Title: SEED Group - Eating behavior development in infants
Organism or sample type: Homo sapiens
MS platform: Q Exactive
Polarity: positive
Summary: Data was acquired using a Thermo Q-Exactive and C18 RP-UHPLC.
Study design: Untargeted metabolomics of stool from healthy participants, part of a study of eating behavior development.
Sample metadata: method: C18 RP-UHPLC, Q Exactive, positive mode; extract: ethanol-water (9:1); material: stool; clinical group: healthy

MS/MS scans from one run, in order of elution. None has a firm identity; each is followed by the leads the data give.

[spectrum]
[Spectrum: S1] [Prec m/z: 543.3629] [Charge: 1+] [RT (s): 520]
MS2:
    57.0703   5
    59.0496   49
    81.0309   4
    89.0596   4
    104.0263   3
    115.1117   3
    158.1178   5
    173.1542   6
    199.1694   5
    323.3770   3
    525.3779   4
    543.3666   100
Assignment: By mass alone: 173.1542 C10H21O2+, 158.1178 C8H16NO2+, 115.1117 C7H15O+, 89.0596 C4H9O2+, 59.0496 C3H7O+, 57.0703 C4H9+. Ranked ion formulas (unconfirmed): C28H51N2O8+ 0.30.

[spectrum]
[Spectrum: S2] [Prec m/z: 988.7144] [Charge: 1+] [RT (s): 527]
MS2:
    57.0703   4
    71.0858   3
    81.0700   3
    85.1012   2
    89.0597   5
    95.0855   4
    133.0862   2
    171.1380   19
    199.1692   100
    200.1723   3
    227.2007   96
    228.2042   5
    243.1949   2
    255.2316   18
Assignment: C50H102NO17+; most likely C50H98O17 as [M+NH4]+. No structure assigned.
Chance of each structure for C50H98O17 [M+NH4]+: CCCCCCCCCCCC(=O)OCCOCCOCCOCCOCCOCCOCCOCCOCCOCCOCCOCCOCCOCCOC(=O)CCCCCCCCC (in silico) 0.16 | something else 0.84
Assigned peaks: 57.0703 C4H9+ | 89.0597 C4H9O2+ | 171.1380 C10H19O2+ | 199.1692 C12H23O2+ | 227.2007 C14H27O2+ | 255.2316 C16H31O2+

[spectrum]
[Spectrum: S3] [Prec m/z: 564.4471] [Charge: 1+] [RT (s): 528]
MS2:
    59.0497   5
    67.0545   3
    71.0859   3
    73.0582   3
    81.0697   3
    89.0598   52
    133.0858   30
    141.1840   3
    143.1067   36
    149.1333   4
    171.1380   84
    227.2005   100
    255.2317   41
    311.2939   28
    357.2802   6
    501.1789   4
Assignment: [M+NH4]+ of C30H58O8; a weak lead is CCCCCCCCCCCC(=O)OCCOCCOCCOCCOCCOC(=O)CCCCCCC or something close to it.
Chance of each structure for C30H58O8 [M+NH4]+: CCCCCCCCCCCC(=O)OCCOCCOCCOCCOCCOC(=O)CCCCCCC 0.40 | CCCCCCCCCCCC(=O)OCCOCCOCCOCCOCCOC(=O)C(CC)CCCC 0.13 | CCCCCCCCCCCCCC(=O)OCCOCCOCCOCCOCCOC(=O)CCCCC (in silico) 0.04 | something else 0.43
Assigned peaks: 59.0497 C3H7O+ | 143.1067 C8H15O2+ | 171.1380 C10H19O2+ | 227.2005 C14H27O2+ | 255.2317 C16H31O2+ | 311.2939 C20H39O2+

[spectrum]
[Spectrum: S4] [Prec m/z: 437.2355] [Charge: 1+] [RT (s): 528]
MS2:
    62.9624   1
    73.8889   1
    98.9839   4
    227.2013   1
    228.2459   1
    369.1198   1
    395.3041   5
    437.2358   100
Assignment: The ion is C18H38NaO10+. Another ion of the same compound would help confirm this.

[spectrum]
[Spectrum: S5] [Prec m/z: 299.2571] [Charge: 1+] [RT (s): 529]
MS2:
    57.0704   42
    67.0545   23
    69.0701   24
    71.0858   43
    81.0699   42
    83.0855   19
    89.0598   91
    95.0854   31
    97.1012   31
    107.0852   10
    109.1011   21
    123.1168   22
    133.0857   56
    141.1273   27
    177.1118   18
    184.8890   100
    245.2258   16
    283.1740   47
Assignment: C18H35O3+; most likely C18H34O3 as [M+H]+. No structure assigned.
Chance of each structure for C18H34O3 [M+H]+: FA 18:1+1O, CCCCCCCCC1OC1CCCCCCCC(=O)O 0.06 | 10-Oxooctadecanoic acid, CCCCCCCCC(=O)CCCCCCCCC(=O)O 0.04 | something else 0.90
Assigned peaks: 57.0704 C4H9+ | 67.0545 C5H7+ | 69.0701 C5H9+ | 71.0858 C5H11+ | 81.0699 C6H9+ | 83.0855 C6H11+ | 95.0854 C7H11+ | 97.1012 C7H13+ | 107.0852 C8H11+ (C10H24O3 lost) | 109.1011 C8H13+ (C10H22O3 lost) | 123.1168 C9H15+ (C9H20O3 lost) | 141.1273 C9H17O+ (C9H18O2 lost) | 245.2258 C18H29+ (3 H2O lost)

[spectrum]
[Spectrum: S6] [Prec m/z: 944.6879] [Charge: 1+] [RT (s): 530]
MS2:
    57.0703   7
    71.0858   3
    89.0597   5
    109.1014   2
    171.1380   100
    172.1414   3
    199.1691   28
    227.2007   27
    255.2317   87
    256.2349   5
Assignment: C48H98NO16+; most likely C48H94O16 as [M+NH4]+. No structure assigned.
Chance of each structure for C48H94O16 [M+NH4]+: CCCCCCCCCCCCCC(=O)OCCOCCOCCOCCOCCOCCOCCOCCOCCOCCOCCOCCOCCOC(=O)CCCCCCC (in silico) 0.11 | CCCCCCCCCCCC(=O)OCCOCCOCCOCCOCCOCCOCCOCCOCCOCCOCCOCCOCCOC(=O)CCCCCCCCC (in silico) 0.10 | something else 0.79
Assigned peaks: 57.0703 C4H9+ | 89.0597 C4H9O2+ | 171.1380 C10H19O2+ | 199.1691 C12H23O2+ | 227.2007 C14H27O2+ | 255.2317 C16H31O2+

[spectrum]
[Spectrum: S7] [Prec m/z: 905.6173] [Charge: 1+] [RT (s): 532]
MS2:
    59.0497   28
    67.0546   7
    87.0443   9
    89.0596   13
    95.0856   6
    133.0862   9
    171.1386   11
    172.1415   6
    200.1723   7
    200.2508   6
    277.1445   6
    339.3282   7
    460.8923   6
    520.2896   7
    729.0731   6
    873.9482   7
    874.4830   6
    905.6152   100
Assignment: C46H90NaO15+; most likely C46H90O15 as [M+Na]+. No structure assigned. Another ion of the same compound would help confirm this.
Assigned peaks: 59.0497 C3H7O+ | 67.0546 C5H7+ | 87.0443 C4H7O2+ | 89.0596 C4H9O2+ | 95.0856 C7H11+ | 171.1386 C10H19O2+ | 277.1445 C16H21O4+ | 905.6152 C46H90NaO15+ (precursor)

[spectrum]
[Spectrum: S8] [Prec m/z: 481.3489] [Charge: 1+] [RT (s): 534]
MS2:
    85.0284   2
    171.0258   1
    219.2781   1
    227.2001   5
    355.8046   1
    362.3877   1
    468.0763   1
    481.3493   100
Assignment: [M+Na]+ of C26H50O6; a weak lead is 2-[2-(2-octanoyloxyethoxy)ethoxy]ethyl dodecanoate, CCCCCCCCCCCC(=O)OCCOCCOCCOC(=O)CCCCCCC or something close to it. Another ion of the same compound would help confirm this.
Assigned peaks: 85.0284 C4H5O2+ | 171.0258 C5H8NaO5+ | 227.2001 C14H27O2+ | 481.3493 C26H50NaO6+ (precursor)
